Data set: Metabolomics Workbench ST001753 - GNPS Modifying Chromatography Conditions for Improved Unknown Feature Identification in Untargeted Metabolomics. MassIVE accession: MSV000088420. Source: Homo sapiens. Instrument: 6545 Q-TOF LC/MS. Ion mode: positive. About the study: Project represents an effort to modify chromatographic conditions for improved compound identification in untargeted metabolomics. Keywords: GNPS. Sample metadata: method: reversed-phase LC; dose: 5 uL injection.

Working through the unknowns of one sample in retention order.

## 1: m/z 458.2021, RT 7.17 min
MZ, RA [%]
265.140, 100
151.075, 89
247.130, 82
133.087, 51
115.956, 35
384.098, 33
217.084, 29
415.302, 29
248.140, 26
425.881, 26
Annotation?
Best ion formula, uncertain: C21H32NO10+. Some main peaks are unassigned, so the spectrum may be mixed.

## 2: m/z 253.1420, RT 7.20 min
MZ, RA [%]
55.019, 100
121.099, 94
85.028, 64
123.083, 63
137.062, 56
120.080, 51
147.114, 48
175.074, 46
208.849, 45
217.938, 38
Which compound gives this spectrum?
Neutral losses: C5H8O4 to 121.099. Fragments with one fitting formula: 120.080 C8H10N+, 85.028 C4H5O2+. Commonly read as 120.080 (phenylalanine immonium), though other structures fit. No confident formula. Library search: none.

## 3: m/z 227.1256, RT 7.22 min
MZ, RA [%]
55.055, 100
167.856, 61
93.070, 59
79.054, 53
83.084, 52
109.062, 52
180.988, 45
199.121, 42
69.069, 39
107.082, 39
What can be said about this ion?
Fragments with one fitting formula: 79.054 C6H7+, 69.069 C5H9+, 55.055 C4H7+. No confident formula. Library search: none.

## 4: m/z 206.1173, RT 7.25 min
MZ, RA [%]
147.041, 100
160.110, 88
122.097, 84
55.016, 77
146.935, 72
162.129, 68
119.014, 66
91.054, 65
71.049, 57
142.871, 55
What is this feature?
Neutral losses: CH2O2 to 160.110. Likely formula C12H15NO2 ([M+H]+, ion C12H16NO2+). Some main peaks are unassigned, so the spectrum may be mixed.

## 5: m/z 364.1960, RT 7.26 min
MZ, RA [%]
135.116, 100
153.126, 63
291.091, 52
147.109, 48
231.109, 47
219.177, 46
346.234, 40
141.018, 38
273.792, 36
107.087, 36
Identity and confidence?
Fragments with one fitting formula: 141.018 C6H5O4+, 135.116 C10H15+. No confident formula. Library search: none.

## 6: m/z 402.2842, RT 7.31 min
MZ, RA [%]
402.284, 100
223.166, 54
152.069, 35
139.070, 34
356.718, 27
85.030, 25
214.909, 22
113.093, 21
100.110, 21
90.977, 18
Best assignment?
No confident formula. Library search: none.

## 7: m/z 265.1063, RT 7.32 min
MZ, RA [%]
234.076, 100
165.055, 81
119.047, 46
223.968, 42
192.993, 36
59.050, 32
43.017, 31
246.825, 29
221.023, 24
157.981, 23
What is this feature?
Neutral losses: C6H10O4 to 119.047. Fragments with one fitting formula: 43.017 C2H3O+. No confident formula. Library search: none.

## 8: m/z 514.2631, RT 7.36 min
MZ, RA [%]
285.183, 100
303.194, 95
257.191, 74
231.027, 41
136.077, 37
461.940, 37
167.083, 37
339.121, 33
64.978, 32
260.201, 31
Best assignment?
Best ion formula, uncertain: C25H40NO10+.

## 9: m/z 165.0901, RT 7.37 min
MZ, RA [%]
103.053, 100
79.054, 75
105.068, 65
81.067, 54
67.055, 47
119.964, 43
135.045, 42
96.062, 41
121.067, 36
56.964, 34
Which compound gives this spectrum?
Neutral losses: C2H4O2 to 105.068. Best ion formula, uncertain: C10H13O2+.

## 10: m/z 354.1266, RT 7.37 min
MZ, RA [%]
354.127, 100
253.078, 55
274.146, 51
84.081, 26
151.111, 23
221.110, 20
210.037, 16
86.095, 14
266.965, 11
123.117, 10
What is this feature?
Fragments with one fitting formula: 123.117 C9H15+, 84.081 C5H10N+. Commonly read as 84.081 (lysine or pipecolate immonium), though other structures fit. Formula candidates: C19H20N3O2S+ (score 0.38, explains 67%); C16H21FN3O3S+ (score 0.28, explains 77%). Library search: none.

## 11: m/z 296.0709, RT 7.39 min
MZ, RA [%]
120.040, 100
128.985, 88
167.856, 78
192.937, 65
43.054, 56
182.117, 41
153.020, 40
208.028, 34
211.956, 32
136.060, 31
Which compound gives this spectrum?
Neutral losses: C6H8O6 to 120.040. Fragments with one fitting formula: 43.054 C3H7+. No confident formula. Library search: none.

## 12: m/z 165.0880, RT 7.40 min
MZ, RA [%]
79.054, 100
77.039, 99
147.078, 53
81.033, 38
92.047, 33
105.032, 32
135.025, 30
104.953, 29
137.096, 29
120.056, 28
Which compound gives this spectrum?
No confident formula. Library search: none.

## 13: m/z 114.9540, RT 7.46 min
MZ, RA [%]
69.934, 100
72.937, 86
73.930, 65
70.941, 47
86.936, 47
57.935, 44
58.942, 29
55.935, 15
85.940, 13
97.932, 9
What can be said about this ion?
Likely inorganic or metal-containing ion.

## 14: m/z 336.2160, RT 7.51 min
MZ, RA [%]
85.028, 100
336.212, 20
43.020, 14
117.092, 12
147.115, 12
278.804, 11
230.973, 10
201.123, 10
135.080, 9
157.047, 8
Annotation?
Best ion formula, uncertain: C19H30NO4+. Likely class: Fatty Acyls.

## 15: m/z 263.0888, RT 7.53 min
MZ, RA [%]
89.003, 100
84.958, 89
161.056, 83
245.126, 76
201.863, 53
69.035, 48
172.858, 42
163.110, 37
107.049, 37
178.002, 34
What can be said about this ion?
Best ion formula, uncertain: C12H16NaO5+.

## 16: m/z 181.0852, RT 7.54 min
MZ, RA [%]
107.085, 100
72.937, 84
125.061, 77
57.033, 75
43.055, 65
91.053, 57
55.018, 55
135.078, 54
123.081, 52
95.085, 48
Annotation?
Neutral losses: C2H2O3 to 107.085, C3H2O3 to 95.085. Ion formula C10H13O3+; adduct and structure open.

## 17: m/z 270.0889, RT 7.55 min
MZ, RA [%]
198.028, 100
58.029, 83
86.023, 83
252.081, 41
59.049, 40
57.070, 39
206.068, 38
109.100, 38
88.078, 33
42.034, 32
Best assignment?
Fragments with one fitting formula: 109.100 C8H13+, 86.023 C3H4NO2+, 59.049 C3H7O+, 58.029 C2H4NO+, 57.070 C4H9+, 42.034 C2H4N+. Formula candidates: C14H12N3O3+ (score 0.12, explains 50%). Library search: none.

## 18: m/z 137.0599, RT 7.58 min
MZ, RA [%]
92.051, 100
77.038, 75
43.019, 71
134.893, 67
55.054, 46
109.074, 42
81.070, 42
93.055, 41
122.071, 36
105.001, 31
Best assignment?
Neutral losses: C2H4O2 to 77.038. Likely formula C8H8O2 ([M+H]+, ion C8H9O2+). Some main peaks are unassigned, so the spectrum may be mixed.

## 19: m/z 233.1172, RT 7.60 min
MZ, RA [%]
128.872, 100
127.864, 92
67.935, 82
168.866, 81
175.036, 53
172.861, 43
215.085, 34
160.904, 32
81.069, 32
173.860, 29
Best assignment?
Fragments with one fitting formula: 81.069 C6H9+. No confident formula. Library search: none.

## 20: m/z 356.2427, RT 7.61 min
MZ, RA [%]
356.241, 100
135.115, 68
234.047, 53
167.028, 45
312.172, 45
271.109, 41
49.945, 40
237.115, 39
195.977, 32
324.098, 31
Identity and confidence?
Best ion formula, uncertain: C19H34NO5+. Some main peaks are unassigned, so the spectrum may be mixed.

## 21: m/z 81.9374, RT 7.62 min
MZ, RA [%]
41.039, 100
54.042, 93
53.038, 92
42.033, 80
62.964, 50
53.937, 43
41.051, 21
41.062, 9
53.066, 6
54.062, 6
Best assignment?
No confident formula. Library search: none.

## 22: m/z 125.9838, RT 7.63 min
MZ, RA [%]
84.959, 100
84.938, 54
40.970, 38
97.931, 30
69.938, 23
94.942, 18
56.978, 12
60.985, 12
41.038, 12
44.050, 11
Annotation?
Likely inorganic or metal-containing ion.

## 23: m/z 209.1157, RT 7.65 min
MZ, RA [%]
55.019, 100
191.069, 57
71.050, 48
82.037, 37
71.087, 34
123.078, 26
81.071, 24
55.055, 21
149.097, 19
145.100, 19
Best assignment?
Neutral losses: CH2O2 + H2O to 145.100. Best ion formula, uncertain: C12H17O3+. This spectrum alone may not be enough to confirm it.

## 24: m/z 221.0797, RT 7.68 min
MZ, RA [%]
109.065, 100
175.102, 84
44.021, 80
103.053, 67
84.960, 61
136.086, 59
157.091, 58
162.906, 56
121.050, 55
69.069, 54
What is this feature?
Fragments with one fitting formula: 103.053 C8H7+, 69.069 C5H9+. No confident formula. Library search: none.

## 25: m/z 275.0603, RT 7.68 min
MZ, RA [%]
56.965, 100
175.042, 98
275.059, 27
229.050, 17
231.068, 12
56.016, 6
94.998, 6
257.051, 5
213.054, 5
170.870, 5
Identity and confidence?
Reads as calcium adduct ion (CaC13H16N2Cl+).

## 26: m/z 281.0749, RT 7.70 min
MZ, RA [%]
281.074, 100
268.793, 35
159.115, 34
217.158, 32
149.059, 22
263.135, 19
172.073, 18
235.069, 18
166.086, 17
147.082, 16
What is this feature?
Neutral losses: CH2O2 to 235.069. No confident formula. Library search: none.

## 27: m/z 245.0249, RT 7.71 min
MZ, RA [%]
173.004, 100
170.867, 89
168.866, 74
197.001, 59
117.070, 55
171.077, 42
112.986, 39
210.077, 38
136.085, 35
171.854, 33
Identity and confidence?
No confident formula. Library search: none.

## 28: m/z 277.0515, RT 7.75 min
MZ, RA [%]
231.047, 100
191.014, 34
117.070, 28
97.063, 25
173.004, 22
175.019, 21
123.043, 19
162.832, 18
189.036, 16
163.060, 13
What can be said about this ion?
Fragments with one fitting formula: 117.070 C9H9+. Formula candidates: C14H13O4S+ (score 0.15, explains 58%). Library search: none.

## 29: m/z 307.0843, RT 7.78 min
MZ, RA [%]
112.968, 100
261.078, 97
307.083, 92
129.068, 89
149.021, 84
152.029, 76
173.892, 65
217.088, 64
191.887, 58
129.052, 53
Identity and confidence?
Neutral losses: CH2O2 to 261.078. No confident formula. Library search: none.

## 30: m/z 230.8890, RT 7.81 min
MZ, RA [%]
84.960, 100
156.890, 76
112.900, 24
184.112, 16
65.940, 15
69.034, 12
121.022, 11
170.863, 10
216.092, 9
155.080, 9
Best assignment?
No confident formula. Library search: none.

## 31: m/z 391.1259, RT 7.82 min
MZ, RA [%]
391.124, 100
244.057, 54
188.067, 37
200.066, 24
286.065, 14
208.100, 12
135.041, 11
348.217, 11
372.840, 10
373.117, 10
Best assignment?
Best ion formula, uncertain: C20H20N2NaO5+. Another ion of the same compound would help confirm this.

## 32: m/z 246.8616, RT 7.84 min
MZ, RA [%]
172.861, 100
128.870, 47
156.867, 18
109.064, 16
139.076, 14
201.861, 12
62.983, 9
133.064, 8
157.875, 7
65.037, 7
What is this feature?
Likely inorganic or metal-containing ion.

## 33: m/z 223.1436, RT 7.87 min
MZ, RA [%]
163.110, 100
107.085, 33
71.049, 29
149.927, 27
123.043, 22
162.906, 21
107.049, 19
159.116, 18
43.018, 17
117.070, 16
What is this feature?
Best ion formula, uncertain: C12H19N2O2+.

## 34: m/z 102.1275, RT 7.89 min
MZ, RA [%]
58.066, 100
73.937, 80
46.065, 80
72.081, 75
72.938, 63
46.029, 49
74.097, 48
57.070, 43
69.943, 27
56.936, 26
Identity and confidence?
Neutral losses: C2H4 to 74.097, C2H7N to 57.070, C4H8 to 46.065. Likely formula C6H15N ([M+H]+, ion C6H16N+).
